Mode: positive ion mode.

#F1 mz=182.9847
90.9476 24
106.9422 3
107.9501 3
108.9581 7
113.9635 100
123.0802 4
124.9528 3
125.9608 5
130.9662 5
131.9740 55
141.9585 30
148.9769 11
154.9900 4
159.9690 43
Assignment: Likely iron adduct ion: FeC5H7N2O2+. It comes off at 5.1 min.

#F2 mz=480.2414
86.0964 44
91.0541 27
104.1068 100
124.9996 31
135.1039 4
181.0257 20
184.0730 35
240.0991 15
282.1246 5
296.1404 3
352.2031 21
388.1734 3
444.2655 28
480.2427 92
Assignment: Losses from the precursor: HCl to 444.2655. Low-mass fragments fit 104.1068 C5H14NO+, 91.0541 C7H7+, 86.0964 C5H12N+. It comes off at 5.2 min.

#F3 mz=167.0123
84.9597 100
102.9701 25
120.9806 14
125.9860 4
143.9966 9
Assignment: Reads as inorganic or metal-containing ion. It comes off at 5.2 min.

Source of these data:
Sample origin: Homo sapiens
MS platform: Q Exactive
Preparation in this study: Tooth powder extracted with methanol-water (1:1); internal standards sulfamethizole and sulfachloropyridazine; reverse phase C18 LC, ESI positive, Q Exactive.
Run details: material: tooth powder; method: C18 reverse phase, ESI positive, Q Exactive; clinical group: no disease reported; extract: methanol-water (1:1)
Project: phase2 1000 teeth
Keywords: Teeth, Stains
Accession: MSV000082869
